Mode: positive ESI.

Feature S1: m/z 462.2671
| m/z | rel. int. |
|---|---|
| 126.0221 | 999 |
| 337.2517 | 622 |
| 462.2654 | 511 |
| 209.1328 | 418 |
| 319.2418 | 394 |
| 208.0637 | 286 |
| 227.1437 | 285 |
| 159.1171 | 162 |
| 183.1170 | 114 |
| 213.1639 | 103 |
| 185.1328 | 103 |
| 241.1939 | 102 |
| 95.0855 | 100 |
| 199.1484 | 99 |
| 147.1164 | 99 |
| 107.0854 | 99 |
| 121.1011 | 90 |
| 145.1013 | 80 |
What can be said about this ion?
Tentative composition C26H40NO4S+. Eluted at 6.1 min.
Peak assignments: 462.2654 C26H40NO4S+ precursor; 337.2517 C24H33O+; 319.2418 C24H31+; 227.1437 C16H19O+; 213.1639 C16H21+; 209.1328 C16H17+; 208.0637 C7H14NO4S+; 199.1484 C15H19+; 185.1328 C14H17+; 183.1170 C14H15+; 159.1171 C12H15+; 147.1164 C11H15+; 145.1013 C11H13+; 126.0221 C2H8NO3S+; 121.1011 C9H13+; 107.0854 C8H11+; 95.0855 C7H11+

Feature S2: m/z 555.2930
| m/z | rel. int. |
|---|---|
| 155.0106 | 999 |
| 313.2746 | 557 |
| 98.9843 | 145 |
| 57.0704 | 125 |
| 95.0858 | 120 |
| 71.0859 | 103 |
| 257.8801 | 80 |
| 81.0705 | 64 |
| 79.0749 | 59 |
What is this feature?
Tentatively the lipid LPI 16:0 (C25H49O12P, [M+H-H2O]+). Eluted at 6.0 min.
Peak assignments: 313.2746 C19H37O3+; 155.0106 C3H8O5P+; 98.9843 H4O4P+; 95.0858 C7H11+; 81.0705 C6H9+; 71.0859 C5H11+; 57.0704 C4H9+

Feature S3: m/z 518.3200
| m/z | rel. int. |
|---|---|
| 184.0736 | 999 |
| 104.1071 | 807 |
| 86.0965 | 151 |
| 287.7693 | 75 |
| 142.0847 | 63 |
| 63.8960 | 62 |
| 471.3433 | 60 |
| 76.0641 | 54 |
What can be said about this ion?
Low-mass fragments fit 104.1071 C5H14NO+, 86.0965 C5H12N+. No confident formula. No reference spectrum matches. Eluted at 5.7 min.

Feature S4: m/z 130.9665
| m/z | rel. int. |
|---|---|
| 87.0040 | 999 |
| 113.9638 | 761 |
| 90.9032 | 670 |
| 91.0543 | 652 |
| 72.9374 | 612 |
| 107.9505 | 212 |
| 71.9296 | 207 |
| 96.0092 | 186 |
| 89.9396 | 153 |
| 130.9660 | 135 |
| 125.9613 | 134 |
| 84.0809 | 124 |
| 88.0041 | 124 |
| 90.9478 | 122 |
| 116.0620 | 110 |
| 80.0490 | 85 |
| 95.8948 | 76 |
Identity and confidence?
Likely inorganic or metal-containing ion. Eluted at 6.0 min.

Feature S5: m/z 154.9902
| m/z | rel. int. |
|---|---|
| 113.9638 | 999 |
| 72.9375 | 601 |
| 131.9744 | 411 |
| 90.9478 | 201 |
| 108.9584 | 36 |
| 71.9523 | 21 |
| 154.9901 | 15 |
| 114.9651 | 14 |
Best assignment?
Likely inorganic or metal-containing ion. Eluted at 5.4 min.

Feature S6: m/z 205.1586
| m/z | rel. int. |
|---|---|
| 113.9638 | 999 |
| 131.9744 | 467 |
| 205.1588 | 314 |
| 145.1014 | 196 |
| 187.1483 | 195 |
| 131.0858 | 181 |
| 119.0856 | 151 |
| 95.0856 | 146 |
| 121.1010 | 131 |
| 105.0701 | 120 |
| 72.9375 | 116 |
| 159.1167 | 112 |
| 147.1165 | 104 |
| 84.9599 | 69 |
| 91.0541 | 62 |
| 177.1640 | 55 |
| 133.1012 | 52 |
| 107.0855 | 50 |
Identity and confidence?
Composition C14H21O+; not identified further. Eluted at 5.6 min.

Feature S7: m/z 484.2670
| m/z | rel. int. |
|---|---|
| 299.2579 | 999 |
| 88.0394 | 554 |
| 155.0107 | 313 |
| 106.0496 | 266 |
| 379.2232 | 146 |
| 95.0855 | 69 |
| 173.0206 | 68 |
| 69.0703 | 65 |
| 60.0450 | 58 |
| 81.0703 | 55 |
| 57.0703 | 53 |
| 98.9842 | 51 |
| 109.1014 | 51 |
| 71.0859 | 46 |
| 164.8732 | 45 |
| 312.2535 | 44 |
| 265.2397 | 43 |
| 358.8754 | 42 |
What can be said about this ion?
Tentatively the lipid LPS 15:0 (C21H42NO9P, [M+H]+). Eluted at 5.7 min.
Peak assignments: 379.2232 C18H36O6P+; 312.2535 C18H34NO3+; 299.2579 C18H35O3+; 173.0206 C3H10O6P+; 155.0107 C3H8O5P+; 109.1014 C8H13+; 106.0496 C3H8NO3+; 98.9842 H4O4P+; 95.0855 C7H11+; 88.0394 C3H6NO2+; 81.0703 C6H9+; 71.0859 C5H11+; 69.0703 C5H9+; 60.0450 C2H6NO+; 57.0703 C4H9+

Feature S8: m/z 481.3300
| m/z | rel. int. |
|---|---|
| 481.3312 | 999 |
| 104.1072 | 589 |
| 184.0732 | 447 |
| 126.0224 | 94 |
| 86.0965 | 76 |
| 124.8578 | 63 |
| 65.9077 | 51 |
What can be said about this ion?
Low-mass fragments fit 104.1072 C5H14NO+, 86.0965 C5H12N+. No confident formula. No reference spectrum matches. Eluted at 5.9 min.

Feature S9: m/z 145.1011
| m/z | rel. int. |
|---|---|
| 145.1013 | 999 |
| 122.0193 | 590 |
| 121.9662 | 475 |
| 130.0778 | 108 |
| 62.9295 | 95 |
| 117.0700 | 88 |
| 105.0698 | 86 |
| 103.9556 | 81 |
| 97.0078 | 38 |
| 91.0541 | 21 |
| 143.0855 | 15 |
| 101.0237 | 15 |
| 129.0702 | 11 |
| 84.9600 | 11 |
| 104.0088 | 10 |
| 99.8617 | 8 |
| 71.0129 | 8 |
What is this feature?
Composition C11H13+; not identified further. This scan alone may not settle the call. Eluted at 5.4 min.

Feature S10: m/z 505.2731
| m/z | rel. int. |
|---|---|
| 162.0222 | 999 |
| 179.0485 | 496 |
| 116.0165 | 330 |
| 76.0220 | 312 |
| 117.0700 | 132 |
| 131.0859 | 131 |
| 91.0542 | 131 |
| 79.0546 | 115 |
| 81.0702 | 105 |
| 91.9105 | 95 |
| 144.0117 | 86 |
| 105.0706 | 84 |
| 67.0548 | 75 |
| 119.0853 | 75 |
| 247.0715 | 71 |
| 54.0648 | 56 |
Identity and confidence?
Tentative composition C27H41N2O5S+. Eluted at 5.6 min.
Peak assignments: 247.0715 C12H11N2O4+; 162.0222 C5H8NO3S+; 144.0117 C5H6NO2S+; 131.0859 C10H11+; 119.0853 C9H11+; 117.0700 C9H9+; 116.0165 C4H6NOS+; 105.0706 C8H9+; 91.0542 C7H7+; 81.0702 C6H9+; 79.0546 C6H7+; 76.0220 C2H6NS+; 67.0548 C5H7+

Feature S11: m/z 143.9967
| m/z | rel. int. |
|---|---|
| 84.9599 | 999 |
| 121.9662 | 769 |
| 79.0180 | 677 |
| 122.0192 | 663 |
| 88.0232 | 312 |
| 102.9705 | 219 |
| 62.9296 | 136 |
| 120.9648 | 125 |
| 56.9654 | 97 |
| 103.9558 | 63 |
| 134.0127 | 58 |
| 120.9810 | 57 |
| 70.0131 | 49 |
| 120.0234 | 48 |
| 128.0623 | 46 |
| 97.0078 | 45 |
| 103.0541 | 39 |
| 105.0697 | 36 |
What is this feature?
Likely inorganic or metal-containing ion. This scan alone may not settle the call. Eluted at 5.5 min.

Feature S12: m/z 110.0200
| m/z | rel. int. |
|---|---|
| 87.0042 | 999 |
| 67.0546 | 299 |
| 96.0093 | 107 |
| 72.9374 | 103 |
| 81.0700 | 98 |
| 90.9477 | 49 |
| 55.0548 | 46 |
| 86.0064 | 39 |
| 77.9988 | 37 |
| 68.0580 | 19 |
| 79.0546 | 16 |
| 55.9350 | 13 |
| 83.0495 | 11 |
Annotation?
Likely magnesium adduct ion: MgC2H4N3O+. This scan alone may not settle the call. Eluted at 5.4 min.

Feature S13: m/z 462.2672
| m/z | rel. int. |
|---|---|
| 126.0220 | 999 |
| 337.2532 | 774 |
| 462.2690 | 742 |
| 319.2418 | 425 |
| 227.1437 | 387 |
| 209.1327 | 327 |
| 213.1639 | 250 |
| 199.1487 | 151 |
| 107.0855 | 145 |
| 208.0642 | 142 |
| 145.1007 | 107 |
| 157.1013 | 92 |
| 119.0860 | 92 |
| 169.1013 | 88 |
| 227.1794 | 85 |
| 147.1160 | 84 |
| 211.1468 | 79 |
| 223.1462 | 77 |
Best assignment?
Tentative composition C26H40NO4S+. Eluted at 5.6 min.
Peak assignments: 462.2690 C26H40NO4S+ precursor; 337.2532 C24H33O+; 319.2418 C24H31+; 227.1794 C17H23+; 227.1437 C16H19O+; 213.1639 C16H21+; 209.1327 C16H17+; 208.0642 C7H14NO4S+; 199.1487 C15H19+; 169.1013 C13H13+; 157.1013 C12H13+; 147.1160 C11H15+; 145.1007 C11H13+; 126.0220 C2H8NO3S+; 119.0860 C9H11+; 107.0855 C8H11+

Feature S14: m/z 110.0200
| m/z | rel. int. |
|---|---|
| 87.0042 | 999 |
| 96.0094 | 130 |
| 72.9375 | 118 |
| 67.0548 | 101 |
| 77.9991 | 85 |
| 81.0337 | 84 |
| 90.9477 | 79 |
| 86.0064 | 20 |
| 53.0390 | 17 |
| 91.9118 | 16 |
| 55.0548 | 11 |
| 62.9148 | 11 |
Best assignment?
No confident formula. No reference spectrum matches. Eluted at 5.9 min.

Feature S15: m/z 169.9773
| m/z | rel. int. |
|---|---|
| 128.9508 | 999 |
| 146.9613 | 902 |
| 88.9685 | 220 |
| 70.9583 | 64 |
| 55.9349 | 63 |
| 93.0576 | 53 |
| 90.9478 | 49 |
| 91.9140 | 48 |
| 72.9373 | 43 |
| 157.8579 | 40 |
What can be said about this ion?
Likely inorganic or metal-containing ion. Eluted at 5.8 min.

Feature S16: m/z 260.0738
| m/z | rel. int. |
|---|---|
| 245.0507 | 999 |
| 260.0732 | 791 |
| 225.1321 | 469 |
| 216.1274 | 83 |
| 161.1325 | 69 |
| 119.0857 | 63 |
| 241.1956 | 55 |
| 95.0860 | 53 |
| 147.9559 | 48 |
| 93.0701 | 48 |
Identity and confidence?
Tentative composition C14H14NO2S+. Eluted at 5.7 min.
Peak assignments: 260.0732 C14H14NO2S+ precursor; 245.0507 C13H11NO2S+•; 119.0857 C9H11+; 93.0701 C7H9+

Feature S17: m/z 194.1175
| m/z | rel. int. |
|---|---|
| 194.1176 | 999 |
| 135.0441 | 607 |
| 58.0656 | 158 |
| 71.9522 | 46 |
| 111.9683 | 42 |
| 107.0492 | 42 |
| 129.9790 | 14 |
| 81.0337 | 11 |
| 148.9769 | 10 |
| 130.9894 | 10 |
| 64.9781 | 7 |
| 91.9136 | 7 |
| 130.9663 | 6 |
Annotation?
[M]+ of C11H16NO2; best candidate, uncertain: (4-carboxyphenyl)methyl-trimethylazanium, C[N+](C)(C)Cc1ccc(C(=O)O)cc1. Eluted at 5.6 min.
Peak assignments: 194.1176 C11H16NO2+ precursor; 135.0441 C8H7O2+ loss of C3H9N; 107.0492 C7H7O+ loss of C4H9NO; 58.0656 C3H8N+
Structure candidates for C11H16NO2 [M]+, most likely first: (4-carboxyphenyl)methyl-trimethylazanium, C[N+](C)(C)Cc1ccc(C(=O)O)cc1: 58%; (3-carboxyphenyl)methyl-trimethylazanium, C[N+](C)(C)Cc1cccc(C(=O)O)c1: 6%; something else: 36%

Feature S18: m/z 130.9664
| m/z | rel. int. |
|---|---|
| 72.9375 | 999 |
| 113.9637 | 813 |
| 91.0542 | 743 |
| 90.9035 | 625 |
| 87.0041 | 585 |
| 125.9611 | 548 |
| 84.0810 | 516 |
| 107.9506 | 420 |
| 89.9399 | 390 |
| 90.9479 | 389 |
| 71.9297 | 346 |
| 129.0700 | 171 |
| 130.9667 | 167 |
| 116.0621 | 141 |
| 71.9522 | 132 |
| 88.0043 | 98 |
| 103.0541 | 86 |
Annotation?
Likely inorganic or metal-containing ion. Eluted at 5.4 min.

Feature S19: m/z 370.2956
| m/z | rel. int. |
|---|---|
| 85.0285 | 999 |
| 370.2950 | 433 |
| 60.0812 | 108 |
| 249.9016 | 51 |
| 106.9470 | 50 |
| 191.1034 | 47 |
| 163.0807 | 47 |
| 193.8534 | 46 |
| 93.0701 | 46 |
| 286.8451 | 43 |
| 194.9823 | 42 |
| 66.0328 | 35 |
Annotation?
Composition C21H40NO4+; not identified further. This scan alone may not settle the call. Eluted at 5.7 min.
Peak assignments: 370.2950 C21H40NO4+ precursor; 93.0701 C7H9+; 85.0285 C4H5O2+; 60.0812 C3H10N+

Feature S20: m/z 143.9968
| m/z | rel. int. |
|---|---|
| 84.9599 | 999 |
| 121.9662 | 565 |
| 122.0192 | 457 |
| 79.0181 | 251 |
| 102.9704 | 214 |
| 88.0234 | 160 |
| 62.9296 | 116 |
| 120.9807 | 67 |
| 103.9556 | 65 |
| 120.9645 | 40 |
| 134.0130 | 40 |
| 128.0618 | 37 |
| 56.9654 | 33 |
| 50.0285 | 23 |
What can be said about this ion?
Likely inorganic or metal-containing ion. Eluted at 6.0 min.

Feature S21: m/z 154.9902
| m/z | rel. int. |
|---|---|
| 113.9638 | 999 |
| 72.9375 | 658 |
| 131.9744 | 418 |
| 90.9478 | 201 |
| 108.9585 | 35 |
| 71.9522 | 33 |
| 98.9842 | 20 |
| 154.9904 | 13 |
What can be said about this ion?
Likely inorganic or metal-containing ion. Eluted at 5.9 min.

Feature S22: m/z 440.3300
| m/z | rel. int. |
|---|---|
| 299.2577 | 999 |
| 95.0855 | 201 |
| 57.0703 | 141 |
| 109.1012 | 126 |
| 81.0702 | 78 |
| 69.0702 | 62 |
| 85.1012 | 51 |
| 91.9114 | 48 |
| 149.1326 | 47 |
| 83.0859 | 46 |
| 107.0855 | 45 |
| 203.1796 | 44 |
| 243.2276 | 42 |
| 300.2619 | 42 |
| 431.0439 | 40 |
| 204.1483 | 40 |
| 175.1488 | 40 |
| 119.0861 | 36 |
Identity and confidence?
Low-mass fragments fit 109.1012 C8H13+, 95.0855 C7H11+, 85.1012 C6H13+, 81.0702 C6H9+, 69.0702 C5H9+, 57.0703 C4H9+. Formula candidates: C24H46N3O2S+ 0.09. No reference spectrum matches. Eluted at 5.7 min.

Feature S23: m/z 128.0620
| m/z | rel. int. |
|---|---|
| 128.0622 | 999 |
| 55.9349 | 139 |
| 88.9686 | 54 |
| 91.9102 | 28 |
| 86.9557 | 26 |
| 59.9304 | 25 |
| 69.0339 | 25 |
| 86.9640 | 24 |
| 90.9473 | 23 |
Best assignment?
Likely inorganic or metal-containing ion. This scan alone may not settle the call. Eluted at 5.4 min.

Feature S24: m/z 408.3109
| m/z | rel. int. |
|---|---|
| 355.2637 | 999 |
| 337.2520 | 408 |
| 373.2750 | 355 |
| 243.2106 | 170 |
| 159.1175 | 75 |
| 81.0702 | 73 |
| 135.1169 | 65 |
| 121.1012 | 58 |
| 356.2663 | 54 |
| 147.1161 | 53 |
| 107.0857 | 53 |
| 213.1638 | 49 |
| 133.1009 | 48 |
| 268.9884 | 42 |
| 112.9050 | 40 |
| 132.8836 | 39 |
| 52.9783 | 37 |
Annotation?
[M+NH4]+ of C24H38O4; a weak lead is 7alpha-hydroxy-3-oxo-5beta-cholan-24-oate, CC(CCC(=O)O)C1CCC2C3C(O)CC4CC(=O)CCC4(C)C3CCC12C or something close to it. Class: Steroids and steroid derivatives. Eluted at 5.8 min.
Peak assignments: 373.2750 C24H37O3+ loss of H2O + NH3; 355.2637 C24H35O2+ loss of 2 H2O + NH3; 337.2520 C24H33O+ loss of H9NO3; 243.2106 C18H27+; 213.1638 C16H21+; 159.1175 C12H15+; 147.1161 C11H15+; 135.1169 C10H15+; 133.1009 C10H13+; 121.1012 C9H13+; 107.0857 C8H11+; 81.0702 C6H9+
Structure candidates for C24H38O4 [M+NH4]+, most likely first: Apocholic acid, CC(CCC(=O)O)C1CCC2=C3CCC4CC(O)CCC4(C)C3CC(O)C21C: 30%; 7alpha-hydroxy-3-oxo-5beta-cholan-24-oate, CC(CCC(=O)O)C1CCC2C3C(O)CC4CC(=O)CCC4(C)C3CCC12C: 12%; something else: 58%

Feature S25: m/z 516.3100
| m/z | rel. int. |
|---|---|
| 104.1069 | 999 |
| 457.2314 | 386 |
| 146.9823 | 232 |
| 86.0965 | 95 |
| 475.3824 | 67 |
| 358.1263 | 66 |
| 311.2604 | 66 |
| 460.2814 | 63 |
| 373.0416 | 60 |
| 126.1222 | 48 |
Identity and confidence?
Low-mass fragments fit 104.1069 C5H14NO+, 86.0965 C5H12N+. No confident formula. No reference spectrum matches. Eluted at 5.8 min.

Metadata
Sample origin: Mus musculus
Acquired on: Q Exactive
Strain: C57BL/6N
Social defeat: SHC
Material: feces
Method: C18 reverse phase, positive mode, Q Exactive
Setting: normal light:dark cycle
Latitude and longitude as deposited: 40.10 N, 107.25 W
Time: day -1
Treatment: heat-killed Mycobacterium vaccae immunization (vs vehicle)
Title: ONR Primary - Stool
Keywords: GNPS, stool, sleep, metabolomics
